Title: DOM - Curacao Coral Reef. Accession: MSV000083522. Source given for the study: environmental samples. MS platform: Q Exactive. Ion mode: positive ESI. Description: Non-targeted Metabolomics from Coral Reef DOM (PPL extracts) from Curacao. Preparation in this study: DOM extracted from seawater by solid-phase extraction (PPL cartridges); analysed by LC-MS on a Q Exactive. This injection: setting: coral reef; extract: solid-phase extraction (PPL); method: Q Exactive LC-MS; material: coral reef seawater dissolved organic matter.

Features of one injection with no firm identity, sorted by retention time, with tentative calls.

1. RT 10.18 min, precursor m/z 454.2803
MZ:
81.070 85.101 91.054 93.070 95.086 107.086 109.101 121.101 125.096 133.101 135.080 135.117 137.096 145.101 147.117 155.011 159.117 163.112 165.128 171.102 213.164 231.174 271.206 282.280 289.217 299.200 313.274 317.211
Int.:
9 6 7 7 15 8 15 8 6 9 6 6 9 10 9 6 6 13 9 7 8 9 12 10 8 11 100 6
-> C24H40NO7+; most likely C24H36O7 as [M+NH4]+. No structure assigned. Confidence 0.90.
Annotated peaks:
  81.070 = C6H9+
  85.101 = C6H13+
  91.054 = C7H7+
  93.070 = C7H9+
  95.086 = C7H11+
  107.086 = C8H11+
  109.101 = C8H13+
  121.101 = C9H13+
  125.096 = C8H13O+
  133.101 = C10H13+
  135.080 = C9H11O+
  135.117 = C10H15+
  137.096 = C9H13O+
  145.101 = C11H13+
  147.117 = C11H15+
  159.117 = C12H15+
  163.112 = C11H15O+
  165.128 = C11H17O+
  171.102 = C9H15O3+
  213.164 = C16H21+
  231.174 = C16H23O+
  271.206 = C19H27O+
  282.280 = C18H36NO+
  289.217 = C19H29O2+
  313.274 = C19H37O3+
  317.211 = C20H29O3+

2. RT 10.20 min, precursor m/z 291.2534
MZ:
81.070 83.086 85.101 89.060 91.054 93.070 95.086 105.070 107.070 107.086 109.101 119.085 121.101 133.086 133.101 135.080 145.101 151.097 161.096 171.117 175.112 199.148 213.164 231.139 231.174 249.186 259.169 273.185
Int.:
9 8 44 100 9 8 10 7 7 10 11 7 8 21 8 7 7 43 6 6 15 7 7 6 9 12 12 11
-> C16H35O4+; most likely C16H34O4 as [M+H]+. No structure assigned. This scan alone may not settle the call. Confidence 0.87.
Annotated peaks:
  81.070 = C6H9+
  83.086 = C6H11+
  85.101 = C6H13+
  91.054 = C7H7+
  93.070 = C7H9+
  95.086 = C7H11+
  105.070 = C8H9+
  107.070 = C4H11O3+
  107.086 = C8H11+
  109.101 = C8H13+
  119.085 = C9H11+
  121.101 = C9H13+
  133.101 = C10H13+
  151.097 = C6H15O4+

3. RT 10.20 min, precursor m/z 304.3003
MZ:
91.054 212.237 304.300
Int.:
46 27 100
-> Benzododecinium, CCCCCCCCCCCC[N+](C)(C)Cc1ccccc1 or a close isomer (C21H38N, [M]+). Class: Benzene and substituted derivatives. Confidence 0.97.
Annotated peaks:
  91.054 = C7H7+
  212.237 = C14H30N+ (loss of C7H8)
  304.300 = C21H38N+ precursor
Candidates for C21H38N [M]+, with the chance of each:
  0.97 Benzododecinium, CCCCCCCCCCCC[N+](C)(C)Cc1ccccc1
  0.03 none of these

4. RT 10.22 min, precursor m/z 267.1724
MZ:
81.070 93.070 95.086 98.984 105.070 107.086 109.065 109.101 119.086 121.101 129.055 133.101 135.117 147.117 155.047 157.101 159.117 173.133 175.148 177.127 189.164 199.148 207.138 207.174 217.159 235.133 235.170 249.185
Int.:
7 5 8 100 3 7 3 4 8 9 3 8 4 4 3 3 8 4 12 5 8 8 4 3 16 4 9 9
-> Tentative composition C12H28O4P+. Class: Organic phosphoric acids and derivatives. May be an in-source fragment. Confidence 0.85.
Annotated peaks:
  81.070 = C6H9+
  93.070 = C7H9+
  95.086 = C7H11+
  98.984 = H4O4P+
  107.086 = C8H11+
  119.086 = C9H11+
  121.101 = C9H13+
  133.101 = C10H13+
  159.117 = C12H15+
  177.127 = C12H17O+ (loss of H11O3P)

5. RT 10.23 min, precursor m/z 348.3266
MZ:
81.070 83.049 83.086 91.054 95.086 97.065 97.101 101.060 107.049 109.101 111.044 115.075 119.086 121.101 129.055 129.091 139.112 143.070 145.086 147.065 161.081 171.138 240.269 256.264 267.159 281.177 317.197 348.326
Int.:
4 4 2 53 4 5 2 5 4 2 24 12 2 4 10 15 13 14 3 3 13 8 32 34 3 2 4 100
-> C23H42NO+; most likely C23H42NO as [M]+. No structure assigned. Class: Benzene and substituted derivatives. Confidence 0.87.
Annotated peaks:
  81.070 = C6H9+
  83.049 = C5H7O+
  83.086 = C6H11+
  91.054 = C7H7+
  95.086 = C7H11+
  97.065 = C6H9O+
  107.049 = C7H7O+
  109.101 = C8H13+
  119.086 = C9H11+
  121.101 = C9H13+
  139.112 = C9H15O+
  240.269 = C16H34N+
  256.264 = C16H34NO+ (loss of C7H8)
  348.326 = C23H42NO+ precursor

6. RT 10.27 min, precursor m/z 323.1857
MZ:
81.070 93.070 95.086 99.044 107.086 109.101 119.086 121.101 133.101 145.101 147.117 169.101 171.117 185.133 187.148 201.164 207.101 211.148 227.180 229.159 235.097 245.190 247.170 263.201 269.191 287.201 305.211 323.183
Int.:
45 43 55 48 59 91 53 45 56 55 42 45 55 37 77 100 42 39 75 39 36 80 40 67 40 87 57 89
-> By mass alone: 171.117 C13H15+, 147.117 C11H15+, 145.101 C11H13+, 133.101 C10H13+, 121.101 C9H13+, 119.086 C9H11+, 109.101 C8H13+, 107.086 C8H11+, 99.044 C5H7O2+, 95.086 C7H11+, 93.070 C7H9+, 81.070 C6H9+. No formula scored well. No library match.

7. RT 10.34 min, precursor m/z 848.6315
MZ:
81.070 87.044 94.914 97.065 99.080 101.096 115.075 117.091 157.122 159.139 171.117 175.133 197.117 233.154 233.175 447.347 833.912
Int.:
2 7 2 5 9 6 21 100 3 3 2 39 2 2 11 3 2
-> [M+NH4]+ of C42H86O15, probably CC(O)COC(C)COC(C)COC(C)COC(C)COC(C)COC(C)COC(C)COC(C)COC(C)COC(C)COC(C)COC(C)COC(C)CO. Class: Organooxygen compounds. Confidence 0.78.
Annotated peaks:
  87.044 = C4H7O2+
  97.065 = C6H9O+
  99.080 = C6H11O+
  101.096 = C6H13O+
  115.075 = C6H11O2+
  117.091 = C6H13O2+
  175.133 = C9H19O3+
  233.175 = C12H25O4+
Candidates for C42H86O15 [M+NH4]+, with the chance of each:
  0.78 CC(O)COC(C)COC(C)COC(C)COC(C)COC(C)COC(C)COC(C)COC(C)COC(C)COC(C)COC(C)COC(C)COC(C)CO
  0.22 none of these

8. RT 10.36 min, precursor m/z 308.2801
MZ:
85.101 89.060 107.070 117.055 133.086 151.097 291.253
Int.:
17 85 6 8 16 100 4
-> [M+NH4]+ of C16H34O4; a weak lead is 2-[2-(2-decoxyethoxy)ethoxy]ethanol, CCCCCCCCCCOCCOCCOCCO or something close to it. Class: Organooxygen compounds. Confidence 0.56.
Annotated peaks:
  85.101 = C6H13+
  107.070 = C4H11O3+
  117.055 = C5H9O3+
  151.097 = C6H15O4+
  291.253 = C16H35O4+ (loss of NH3)
Candidates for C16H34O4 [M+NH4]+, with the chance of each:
  0.56 2-[2-(2-decoxyethoxy)ethoxy]ethanol, CCCCCCCCCCOCCOCCOCCO
  0.11 2-[2-[2-(8-methylnonoxy)ethoxy]ethoxy]ethanol, CC(C)CCCCCCCOCCOCCOCCO
  0.33 none of these

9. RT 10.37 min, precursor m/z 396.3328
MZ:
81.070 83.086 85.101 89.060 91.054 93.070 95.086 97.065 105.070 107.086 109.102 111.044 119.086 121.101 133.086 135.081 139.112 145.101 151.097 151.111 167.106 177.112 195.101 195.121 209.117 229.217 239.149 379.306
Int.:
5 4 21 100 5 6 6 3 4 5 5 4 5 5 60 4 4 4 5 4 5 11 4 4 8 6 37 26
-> C20H46NO6+; most likely C20H42O6 as [M+NH4]+. No structure assigned. Class: Organooxygen compounds. Confidence 0.90.
Annotated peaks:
  81.070 = C6H9+
  83.086 = C6H11+
  85.101 = C6H13+
  89.060 = C4H9O2+
  91.054 = C7H7+
  93.070 = C7H9+
  95.086 = C7H11+
  105.070 = C8H9+
  107.086 = C8H11+
  109.102 = C8H13+
  119.086 = C9H11+
  121.101 = C9H13+
  133.086 = C6H13O3+
  135.081 = C9H11O+
  139.112 = C9H15O+
  151.097 = C6H15O4+
  167.106 = C10H15O2+
  177.112 = C8H17O4+
  239.149 = C10H23O6+
  379.306 = C20H43O6+ (loss of NH3)
Candidates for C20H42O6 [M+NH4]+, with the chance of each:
  0.52 2-[2-[2-[2-(2-decoxyethoxy)ethoxy]ethoxy]ethoxy]ethanol, CCCCCCCCCCOCCOCCOCCOCCOCCO
  0.06 CCCCC(C)CCCCOCCOCCOCCOCCOCCO
  0.05 CCCCCCC(C)CCOCCOCCOCCOCCOCCO
  0.04 CC(C)CCCCCCCOCCOCCOCCOCCOCCO
  0.04 CCCCCC(C)CCCOCCOCCOCCOCCOCCO
  0.29 none of these

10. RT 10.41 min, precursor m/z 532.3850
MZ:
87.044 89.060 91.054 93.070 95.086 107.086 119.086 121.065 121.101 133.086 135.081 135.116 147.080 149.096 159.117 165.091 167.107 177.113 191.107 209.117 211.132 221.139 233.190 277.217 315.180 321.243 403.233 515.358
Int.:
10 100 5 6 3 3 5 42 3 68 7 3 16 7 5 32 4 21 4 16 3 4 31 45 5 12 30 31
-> [M+NH4]+ of C28H50O8, probably CC(C)(C)CC(C)(C)c1ccc(OCCOCCOCCOCCOCCOCCOCCO)cc1. Class: Benzene and substituted derivatives. Confidence 0.77.
Annotated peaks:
  87.044 = C4H7O2+
  91.054 = C7H7+
  93.070 = C7H9+
  119.086 = C9H11+
  121.065 = C8H9O+
  135.081 = C9H11O+
  147.080 = C10H11O+
  149.096 = C10H13O+
  159.117 = C12H15+
  165.091 = C10H13O2+
  167.107 = C10H15O2+
  191.107 = C12H15O2+
  209.117 = C12H17O3+
  233.190 = C16H25O+
  277.217 = C18H29O2+
  315.180 = C16H27O6+
  403.233 = C20H35O8+
  515.358 = C28H51O8+ (loss of NH3)
Candidates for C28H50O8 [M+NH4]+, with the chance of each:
  0.77 CC(C)(C)CC(C)(C)c1ccc(OCCOCCOCCOCCOCCOCCOCCO)cc1
  0.23 none of these

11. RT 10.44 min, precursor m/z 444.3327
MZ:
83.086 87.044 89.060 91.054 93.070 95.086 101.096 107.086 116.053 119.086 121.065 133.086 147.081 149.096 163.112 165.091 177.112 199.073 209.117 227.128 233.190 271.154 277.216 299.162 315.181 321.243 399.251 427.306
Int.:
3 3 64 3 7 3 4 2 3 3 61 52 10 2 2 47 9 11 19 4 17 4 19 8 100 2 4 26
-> [M+NH4]+ of C24H42O6, probably CC(C)(C)CC(C)(C)c1ccc(OCCOCCOCCOCCOCCO)cc1. Class: Benzene and substituted derivatives. Confidence 0.76.
Annotated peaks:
  93.070 = C7H9+
  121.065 = C8H9O+
  147.081 = C10H11O+
  165.091 = C10H13O2+
  209.117 = C12H17O3+
  227.128 = C12H19O4+
  233.190 = C16H25O+
  315.181 = C16H27O6+
  427.306 = C24H43O6+ (loss of NH3)
Candidates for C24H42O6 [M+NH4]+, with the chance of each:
  0.76 CC(C)(C)CC(C)(C)c1ccc(OCCOCCOCCOCCOCCO)cc1
  0.24 none of these

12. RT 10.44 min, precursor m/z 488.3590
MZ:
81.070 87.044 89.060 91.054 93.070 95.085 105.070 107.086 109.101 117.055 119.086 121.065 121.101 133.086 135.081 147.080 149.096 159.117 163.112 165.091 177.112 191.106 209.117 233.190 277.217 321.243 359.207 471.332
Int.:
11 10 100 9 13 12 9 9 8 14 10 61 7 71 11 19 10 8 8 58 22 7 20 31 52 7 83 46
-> [M+NH4]+ of C26H46O7; best candidate, uncertain: CC(C)(C)CC(C)(C)c1ccc(OCCOCCOCCOCCOCCOCCO)cc1. Class: Benzene and substituted derivatives. Confidence 0.52.
Annotated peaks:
  81.070 = C6H9+
  87.044 = C4H7O2+
  91.054 = C7H7+
  93.070 = C7H9+
  95.085 = C7H11+
  105.070 = C8H9+
  107.086 = C8H11+
  109.101 = C8H13+
  117.055 = C5H9O3+
  119.086 = C9H11+
  121.065 = C8H9O+
  121.101 = C9H13+
  135.081 = C9H11O+
  147.080 = C10H11O+
  149.096 = C10H13O+
  159.117 = C12H15+
  163.112 = C11H15O+
  165.091 = C10H13O2+
  191.106 = C12H15O2+
  209.117 = C12H17O3+
  233.190 = C16H25O+
  359.207 = C18H31O7+
  471.332 = C26H47O7+ (loss of NH3)
Candidates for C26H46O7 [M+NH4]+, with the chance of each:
  0.52 CC(C)(C)CC(C)(C)c1ccc(OCCOCCOCCOCCOCCOCCO)cc1
  0.48 none of these

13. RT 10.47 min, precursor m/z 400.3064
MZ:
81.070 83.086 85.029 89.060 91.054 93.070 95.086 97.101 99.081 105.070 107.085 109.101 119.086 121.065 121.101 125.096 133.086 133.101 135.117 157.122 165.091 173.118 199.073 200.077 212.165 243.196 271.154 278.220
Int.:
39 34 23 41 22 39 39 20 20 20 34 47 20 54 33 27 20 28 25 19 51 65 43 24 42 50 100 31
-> Tentative composition C22H42NO5+. Confidence 0.67.
Annotated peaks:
  81.070 = C6H9+
  83.086 = C6H11+
  85.029 = C4H5O2+
  91.054 = C7H7+
  93.070 = C7H9+
  95.086 = C7H11+
  97.101 = C7H13+
  99.081 = C6H11O+
  105.070 = C8H9+
  107.085 = C8H11+
  109.101 = C8H13+
  119.086 = C9H11+
  121.065 = C8H9O+
  121.101 = C9H13+
  125.096 = C8H13O+
  133.101 = C10H13+
  135.117 = C10H15+
  157.122 = C9H17O2+
  165.091 = C10H13O2+
  173.118 = C9H17O3+
  212.165 = C12H22NO2+
  243.196 = C14H27O3+
  271.154 = C14H23O5+

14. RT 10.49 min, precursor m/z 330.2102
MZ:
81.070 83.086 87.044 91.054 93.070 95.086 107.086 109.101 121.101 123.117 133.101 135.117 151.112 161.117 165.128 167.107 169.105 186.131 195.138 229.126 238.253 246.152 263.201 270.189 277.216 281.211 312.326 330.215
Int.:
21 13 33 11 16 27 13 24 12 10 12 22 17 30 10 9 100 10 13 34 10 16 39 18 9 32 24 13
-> C17H32NO3S+; most likely C17H31NO3S as [M+H]+. No structure assigned. Confidence 0.77.
Annotated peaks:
  81.070 = C6H9+
  83.086 = C6H11+
  87.044 = C4H7O2+
  91.054 = C7H7+
  93.070 = C7H9+
  95.086 = C7H11+
  107.086 = C8H11+
  109.101 = C8H13+
  121.101 = C9H13+
  123.117 = C9H15+
  133.101 = C10H13+
  135.117 = C10H15+
  151.112 = C10H15O+
  161.117 = C8H17O3+
  165.128 = C11H17O+
  167.107 = C10H15O2+
  169.105 = C10H17S+
  186.131 = C10H20NS+
  195.138 = C12H19O2+
  229.126 = C12H21O2S+
  238.253 = C16H32N+ (loss of CO3S)
  246.152 = C12H24NO2S+ (loss of C5H8O)
  263.201 = C17H27O2+ (loss of H5NOS)
  270.189 = C15H28NOS+ (loss of C2H4O2)
  281.211 = C17H29O3+ (loss of H3NS)

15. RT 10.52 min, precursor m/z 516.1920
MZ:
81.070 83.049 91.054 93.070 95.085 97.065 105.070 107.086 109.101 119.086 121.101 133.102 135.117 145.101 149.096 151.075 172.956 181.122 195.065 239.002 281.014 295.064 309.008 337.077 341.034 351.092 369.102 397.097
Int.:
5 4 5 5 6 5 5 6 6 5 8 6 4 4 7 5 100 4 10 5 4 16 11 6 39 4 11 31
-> Tentative composition C25H36Cl2NO6+. Confidence 0.56.
Annotated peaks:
  81.070 = C6H9+
  83.049 = C5H7O+
  91.054 = C7H7+
  93.070 = C7H9+
  95.085 = C7H11+
  97.065 = C6H9O+
  105.070 = C8H9+
  107.086 = C8H11+
  109.101 = C8H13+
  119.086 = C9H11+
  121.101 = C9H13+
  133.102 = C10H13+
  135.117 = C10H15+
  149.096 = C10H13O+
  151.075 = C9H11O2+
  172.956 = C7H3Cl2O+
  181.122 = C11H17O2+
  195.065 = C10H11O4+
  239.002 = C12H9Cl2O+
  295.064 = C16H17Cl2O+
  337.077 = C18H19Cl2O2+
  341.034 = C16H15Cl2O4+
  351.092 = C19H21Cl2O2+
  369.102 = C19H23Cl2O3+
  397.097 = C20H23Cl2O4+

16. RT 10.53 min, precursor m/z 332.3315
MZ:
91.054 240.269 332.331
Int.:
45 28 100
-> Benzyl-dimethyl-tetradecylammonium, CCCCCCCCCCCCCC[N+](C)(C)Cc1ccccc1 or a close isomer (C23H42N, [M]+). Class: Benzene and substituted derivatives. Confidence 0.97.
Annotated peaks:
  91.054 = C7H7+
  240.269 = C16H34N+ (loss of C7H8)
  332.331 = C23H42N+ precursor
Candidates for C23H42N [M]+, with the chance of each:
  0.97 Benzyl-dimethyl-tetradecylammonium, CCCCCCCCCCCCCC[N+](C)(C)Cc1ccccc1
  0.03 none of these

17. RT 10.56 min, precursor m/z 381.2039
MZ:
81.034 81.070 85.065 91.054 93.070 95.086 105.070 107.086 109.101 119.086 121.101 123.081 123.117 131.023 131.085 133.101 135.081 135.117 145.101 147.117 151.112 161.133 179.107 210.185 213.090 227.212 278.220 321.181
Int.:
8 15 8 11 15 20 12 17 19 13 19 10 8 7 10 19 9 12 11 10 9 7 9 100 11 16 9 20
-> Tentative composition C22H30NaO4+. Confidence 0.85.
Annotated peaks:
  81.034 = C5H5O+
  81.070 = C6H9+
  85.065 = C5H9O+
  91.054 = C7H7+
  93.070 = C7H9+
  95.086 = C7H11+
  105.070 = C8H9+
  107.086 = C8H11+
  109.101 = C8H13+
  119.086 = C9H11+
  121.101 = C9H13+
  123.081 = C8H11O+
  123.117 = C9H15+
  131.085 = C10H11+
  133.101 = C10H13+
  135.081 = C9H11O+
  135.117 = C10H15+
  145.101 = C11H13+
  147.117 = C11H15+
  151.112 = C10H15O+
  161.133 = C12H17+
  179.107 = C11H15O2+

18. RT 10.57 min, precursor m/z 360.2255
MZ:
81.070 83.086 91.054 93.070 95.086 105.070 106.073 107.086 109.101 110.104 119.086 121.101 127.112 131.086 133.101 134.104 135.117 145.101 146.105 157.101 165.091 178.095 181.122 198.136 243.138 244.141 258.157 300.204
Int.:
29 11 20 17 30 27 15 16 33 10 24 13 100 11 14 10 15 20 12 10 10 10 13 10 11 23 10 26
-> The ion is C22H31O4+. What was isolated is the M+1 isotope of that ion. Confidence 0.95.

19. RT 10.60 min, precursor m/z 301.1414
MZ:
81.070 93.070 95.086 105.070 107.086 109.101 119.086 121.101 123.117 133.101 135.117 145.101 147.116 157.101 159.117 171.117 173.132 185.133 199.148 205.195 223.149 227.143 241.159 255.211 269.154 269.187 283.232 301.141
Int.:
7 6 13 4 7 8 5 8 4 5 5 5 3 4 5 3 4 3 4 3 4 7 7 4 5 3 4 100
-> Tentative composition C16H22NaO4+. Confidence 0.59.
Annotated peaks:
  81.070 = C6H9+
  93.070 = C7H9+
  95.086 = C7H11+
  105.070 = C8H9+
  107.086 = C8H11+
  109.101 = C8H13+
  119.086 = C9H11+
  121.101 = C9H13+
  123.117 = C9H15+
  133.101 = C10H13+
  135.117 = C10H15+
  145.101 = C11H13+
  147.116 = C11H15+
  157.101 = C12H13+
  159.117 = C12H15+
  171.117 = C13H15+
  173.132 = C13H17+
  185.133 = C14H17+
  199.148 = C15H19+
  227.143 = C16H19O+ (loss of H3NaO3)
  301.141 = C16H22NaO4+ precursor
